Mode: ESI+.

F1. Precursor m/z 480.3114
strong, > 15 %: [81.0697 [C6H9+] 95.0856 [C7H11+] 114.1024 137.1324 195.0886 247.1197 478.2617 480.3118 [C23H47NO7P+ (precursor)]]
weak, ≤ 15 %: [159.1231 246.1126 [C14H16NO3+]]
Call: Ion formula probably C23H47NO7P+. This scan alone may not settle the call. (p = 0.66). Retention time: 9.3 min.
Structure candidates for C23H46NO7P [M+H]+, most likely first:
GP-NAE 18:1, CCCCCCCCC=CCCCCCCCC(=O)NCCOP(=O)(O)OCC(O)CO 30%
none of these 70%

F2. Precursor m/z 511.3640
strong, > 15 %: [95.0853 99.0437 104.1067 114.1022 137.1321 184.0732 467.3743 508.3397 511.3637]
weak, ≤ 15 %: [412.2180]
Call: Losses from the precursor: CO2 to 467.3743. Fragments with one fitting formula: 104.1067 C5H14NO+, 95.0853 C7H11+. Formula: undetermined. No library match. Retention time: 9.5 min.

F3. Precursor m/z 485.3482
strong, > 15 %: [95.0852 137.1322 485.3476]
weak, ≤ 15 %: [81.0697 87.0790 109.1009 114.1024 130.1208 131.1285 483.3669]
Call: Fragments with one fitting formula: 131.1285 C5H15N4+, 109.1009 C8H13+, 95.0852 C7H11+, 81.0697 C6H9+. Formula: undetermined. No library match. Retention time: 9.5 min.

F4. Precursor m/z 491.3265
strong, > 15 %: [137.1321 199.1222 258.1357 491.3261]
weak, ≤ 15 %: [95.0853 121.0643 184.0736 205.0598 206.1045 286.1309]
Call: Fragments with one fitting formula: 95.0853 C7H11+. Candidate ion formulas, none certain: C31H43N2O3+ 0.14. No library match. Retention time: 9.6 min.

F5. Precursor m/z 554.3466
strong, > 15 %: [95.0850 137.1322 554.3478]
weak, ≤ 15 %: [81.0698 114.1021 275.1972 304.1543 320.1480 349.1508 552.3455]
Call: Fragments with one fitting formula: 81.0698 C6H9+. Formula: undetermined. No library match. Retention time: 9.4 min.

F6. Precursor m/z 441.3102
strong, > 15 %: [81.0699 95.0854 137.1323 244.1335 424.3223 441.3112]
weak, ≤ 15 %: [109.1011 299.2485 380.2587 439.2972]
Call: Fragments with one fitting formula: 109.1011 C8H13+, 95.0854 C7H11+, 81.0699 C6H9+. Formula: undetermined. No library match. Retention time: 9.4 min.

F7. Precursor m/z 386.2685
strong, > 15 %: [181.0730 386.2687 [C24H36NO3+ (precursor)]]
weak, ≤ 15 %: [95.0854 [C7H11+] 120.0442 [C7H6NO+] 122.0597 [C7H8NO+] 152.0701 [C8H10NO2+] 182.0769 250.1436 [C14H20NO3+ (C10H16 lost)] 304.1907 [C18H26NO3+ (C6H10 lost)] 318.2061 [C19H28NO3+ (C5H8 lost)]]
Call: Ion formula probably C24H36NO3+. (p = 0.65). Retention time: 9.3 min.
Structure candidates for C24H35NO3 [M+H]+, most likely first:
COC(=O)c1ccc(OC)c(NCC=C(C)CCC=C(C)CCC=C(C)C)c1 10%
none of these 90%

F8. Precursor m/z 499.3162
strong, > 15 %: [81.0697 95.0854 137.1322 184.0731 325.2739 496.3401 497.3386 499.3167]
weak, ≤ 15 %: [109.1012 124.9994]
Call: Fragments with one fitting formula: 109.1012 C8H13+, 95.0854 C7H11+, 81.0697 C6H9+. Formula: undetermined. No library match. Retention time: 9.5 min.

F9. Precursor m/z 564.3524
strong, > 15 %: [95.0856 [C7H11+] 113.0595 [C6H9O2+] 137.1319 184.0726 240.0870 [C11H14NO5+] 263.2003 [C17H27O2+] 270.0970 [C12H16NO6+] 272.1123 [C12H18NO6+] 274.1428 [C16H20NO3+] 564.3533 [C31H50NO8+ (precursor)]]
Call: Ion formula probably C31H50NO8+. (p = 0.65). Retention time: 9.4 min.

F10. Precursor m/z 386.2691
strong, > 15 %: [95.0853 [C7H11+] 179.0937 181.0725 384.2899 386.2683 [C24H36NO3+ (precursor)]]
weak, ≤ 15 %: [81.0697 [C6H9+] 107.0852 [C8H11+] 109.1004 [C8H13+] 137.1325 152.0699 [C8H10NO2+]]
Call: Ion formula probably C24H36NO3+. (p = 0.53). Retention time: 9.6 min.
Structure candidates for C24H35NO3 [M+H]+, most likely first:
CC1=CCCC2C1(C)CCC(C)C2(C)CC1=CC(=O)C=C(N(C)CCO)C1=O 46%
none of these 54%

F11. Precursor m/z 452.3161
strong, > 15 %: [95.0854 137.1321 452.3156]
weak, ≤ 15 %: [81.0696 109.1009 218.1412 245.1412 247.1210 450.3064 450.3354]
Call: Fragments with one fitting formula: 109.1009 C8H13+, 95.0854 C7H11+, 81.0696 C6H9+. Formula: undetermined. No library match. Retention time: 9.5 min.

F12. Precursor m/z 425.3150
strong, > 15 %: [95.0854 [C7H11+] 425.3163 [C27H41N2O2+ (precursor)]]
weak, ≤ 15 %: [81.0698 [C6H9+] 95.0599 [C5H7N2+] 109.1009 [C8H13+] 121.0756 [C7H9N2+] 123.1165 137.1323 147.0918 [C9H11N2+] 175.0858 [C10H11N2O+]]
Call: Ion formula probably C27H41N2O2+. (p = 0.58). Retention time: 9.5 min.
Structure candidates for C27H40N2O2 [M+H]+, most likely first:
CC(CCC(=O)O)C1CCC2C3CC=C4C(C)(C)c5[nH]ncc5CC4(C)C3CCC12C 22%
none of these 78%

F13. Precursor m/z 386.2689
strong, > 15 %: [181.0726 386.2683 [C24H36NO3+ (precursor)]]
weak, ≤ 15 %: [95.0853 [C7H11+] 122.0595 [C7H8NO+] 137.1324 152.0703 [C8H10NO2+] 182.0760 250.1433 [C14H20NO3+ (C10H16 lost)] 304.1907 [C18H26NO3+ (C6H10 lost)] 384.2900]
Call: Ion formula probably C24H36NO3+. (p = 0.65). Retention time: 9.3 min.
Structure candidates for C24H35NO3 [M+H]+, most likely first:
COC(=O)c1ccc(OC)c(NCC=C(C)CCC=C(C)CCC=C(C)C)c1 10%
none of these 90%

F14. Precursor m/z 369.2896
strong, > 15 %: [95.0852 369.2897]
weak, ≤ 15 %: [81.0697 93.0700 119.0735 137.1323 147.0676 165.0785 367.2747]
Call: Fragments with one fitting formula: 95.0852 C7H11+, 93.0700 C7H9+, 81.0697 C6H9+. Formula: undetermined. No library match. Retention time: 9.3 min.

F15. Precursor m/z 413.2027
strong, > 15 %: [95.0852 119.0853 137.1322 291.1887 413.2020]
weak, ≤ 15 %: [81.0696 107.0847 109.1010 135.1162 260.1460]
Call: Fragments with one fitting formula: 119.0853 C9H11+, 109.1010 C8H13+, 95.0852 C7H11+, 81.0696 C6H9+. Formula: undetermined. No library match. Retention time: 9.4 min.

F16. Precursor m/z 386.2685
strong, > 15 %: [181.0731 386.2691 [C24H36NO3+ (precursor)]]
weak, ≤ 15 %: [95.0854 [C7H11+] 120.0441 [C7H6NO+] 122.0598 [C7H8NO+] 152.0702 [C8H10NO2+] 182.0768 216.1021 [C13H14NO2+ (C11H22O lost)] 250.1437 [C14H20NO3+ (C10H16 lost)] 304.1906 [C18H26NO3+ (C6H10 lost)]]
Call: Ion formula probably C24H36NO3+. (p = 0.65). Retention time: 9.3 min.
Structure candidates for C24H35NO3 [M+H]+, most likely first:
COC(=O)c1ccc(OC)c(NCC=C(C)CCC=C(C)CCC=C(C)C)c1 10%
none of these 90%

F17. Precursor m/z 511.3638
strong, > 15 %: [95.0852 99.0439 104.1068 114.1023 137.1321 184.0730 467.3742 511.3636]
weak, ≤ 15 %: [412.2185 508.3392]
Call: Losses from the precursor: CO2 to 467.3742. Fragments with one fitting formula: 104.1068 C5H14NO+, 95.0852 C7H11+. Formula: undetermined. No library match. Retention time: 9.5 min.

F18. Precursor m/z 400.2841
strong, > 15 %: [81.0698 [C6H9+] 95.0853 [C7H11+] 99.0437 [C5H7O2+] 100.1121 [C6H14N+] 133.1008 [C10H13+] 137.1320 161.0956 [C11H13O+] 193.1094 398.3050 400.2841 [C25H38NO3+ (precursor)]]
Call: Ion formula probably C25H38NO3+. The call may need more than this one scan. (p = 0.53). Retention time: 9.4 min.

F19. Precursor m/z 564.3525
strong, > 15 %: [95.0855 [C7H11+] 113.0597 [C6H9O2+] 137.1326 184.0729 240.0871 [C11H14NO5+] 263.2010 [C17H27O2+] 270.0974 [C12H16NO6+] 272.1131 [C12H18NO6+] 274.1439 [C16H20NO3+] 564.3549 [C31H50NO8+ (precursor)]]
Call: Ion formula probably C31H50NO8+. (p = 0.65). Retention time: 9.4 min.

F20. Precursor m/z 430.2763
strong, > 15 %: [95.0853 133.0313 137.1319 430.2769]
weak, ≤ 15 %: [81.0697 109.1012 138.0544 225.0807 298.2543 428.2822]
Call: Fragments with one fitting formula: 109.1012 C8H13+, 95.0853 C7H11+, 81.0697 C6H9+. Formula: undetermined. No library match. Retention time: 9.4 min.

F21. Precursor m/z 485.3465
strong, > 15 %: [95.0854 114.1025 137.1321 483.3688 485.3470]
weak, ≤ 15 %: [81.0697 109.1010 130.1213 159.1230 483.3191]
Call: Fragments with one fitting formula: 159.1230 C6H15N4O+, 109.1010 C8H13+, 95.0854 C7H11+, 81.0697 C6H9+. Formula: undetermined. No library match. Retention time: 9.4 min.

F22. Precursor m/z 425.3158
strong, > 15 %: [95.0854 [C7H11+] 425.3164 [C27H41N2O2+ (precursor)]]
weak, ≤ 15 %: [81.0696 [C6H9+] 95.0602 [C5H7N2+] 107.0853 [C8H11+] 109.1015 [C8H13+] 121.0755 [C7H9N2+] 137.1321 147.0913 [C9H11N2+] 175.0858 [C10H11N2O+]]
Call: Ion formula probably C27H41N2O2+. (p = 0.58). Retention time: 9.5 min.
Structure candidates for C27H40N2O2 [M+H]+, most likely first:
CC(CCC(=O)O)C1CCC2C3CC=C4C(C)(C)c5[nH]ncc5CC4(C)C3CCC12C 22%
none of these 78%

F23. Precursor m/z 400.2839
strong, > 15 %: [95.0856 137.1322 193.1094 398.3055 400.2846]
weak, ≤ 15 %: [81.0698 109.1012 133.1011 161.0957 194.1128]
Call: Fragments with one fitting formula: 133.1011 C10H13+, 109.1012 C8H13+, 95.0856 C7H11+, 81.0698 C6H9+. Formula: undetermined. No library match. Retention time: 9.4 min.

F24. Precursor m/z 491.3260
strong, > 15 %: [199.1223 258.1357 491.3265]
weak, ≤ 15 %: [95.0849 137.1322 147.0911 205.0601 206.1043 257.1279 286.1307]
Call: Formula: undetermined. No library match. Retention time: 9.6 min.

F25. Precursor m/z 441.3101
strong, > 15 %: [95.0855 [C7H11+] 137.1325 244.1337 299.2490 424.3208 441.3114 [C30H42NaO+ (precursor)]]
weak, ≤ 15 %: [81.0702 [C6H9+] 109.1011 [C8H13+] 412.2850 439.2980]
Call: Ion formula probably C30H42NaO+. This ion alone may not settle the call. (p = 0.58). Retention time: 9.4 min.

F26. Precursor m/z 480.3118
strong, > 15 %: [95.0852 [C7H11+] 114.1024 137.1323 247.1199 478.2618 480.3112 [C23H47NO7P+ (precursor)]]
weak, ≤ 15 %: [81.0700 [C6H9+] 195.0887 246.1124 [C14H16NO3+] 478.3022]
Call: Ion formula probably C23H47NO7P+. This scan alone may not settle the call. (p = 0.61). Retention time: 9.3 min.
Structure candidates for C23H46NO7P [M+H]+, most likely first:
GP-NAE 18:1, CCCCCCCCC=CCCCCCCCC(=O)NCCOP(=O)(O)OCC(O)CO 30%
none of these 70%

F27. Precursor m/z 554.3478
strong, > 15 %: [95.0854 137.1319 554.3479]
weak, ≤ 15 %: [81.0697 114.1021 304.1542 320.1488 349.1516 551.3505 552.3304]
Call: Fragments with one fitting formula: 95.0854 C7H11+, 81.0697 C6H9+. Candidate ion formulas, none certain: C33H48NO6+ 0.48. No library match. Retention time: 9.5 min.

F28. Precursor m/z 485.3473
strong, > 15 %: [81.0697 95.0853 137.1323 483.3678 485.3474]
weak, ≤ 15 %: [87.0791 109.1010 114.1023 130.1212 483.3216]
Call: Fragments with one fitting formula: 109.1010 C8H13+, 95.0853 C7H11+, 81.0697 C6H9+. Formula: undetermined. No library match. Retention time: 9.4 min.

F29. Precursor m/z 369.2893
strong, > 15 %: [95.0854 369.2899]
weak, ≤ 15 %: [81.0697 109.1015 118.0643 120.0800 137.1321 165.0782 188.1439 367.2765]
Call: Candidate ion formulas, none certain: C24H37N2O+ 0.81. If right, neutral C24H36N2O, [M+H]+. If C24H37N2O+: peaks explained: 188.1439 C13H18N+, 120.0800 C8H10N+, 118.0643 C8H8N+, 109.1015 C8H13+, 95.0854 C7H11+, 81.0697 C6H9+. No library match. Retention time: 9.3 min.

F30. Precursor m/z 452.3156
strong, > 15 %: [95.0852 [C7H11+] 137.1322 450.3365 452.3159 [C22H47NO6P+ (precursor)]]
weak, ≤ 15 %: [81.0695 [C6H9+] 107.0861 [C8H11+] 109.1015 [C8H13+] 121.1005 245.1400 450.3043]
Call: Ion formula probably C22H47NO6P+. This scan alone may not settle the call. (p = 0.66). Retention time: 9.6 min.

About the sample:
Source: Dictyonella (sponge)
Preparation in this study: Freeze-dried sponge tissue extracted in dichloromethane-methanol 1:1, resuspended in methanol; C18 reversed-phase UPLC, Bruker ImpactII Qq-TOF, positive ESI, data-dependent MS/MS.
This injection: extract: dichloromethane-methanol (1:1); setting: Solomon Islands; method: C18 reversed phase, positive ESI, Bruker ImpactII Qq-TOF; material: frozen sponge tissue
Dataset: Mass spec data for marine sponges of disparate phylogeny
Tags: Marine sponge, Natural products
Accession: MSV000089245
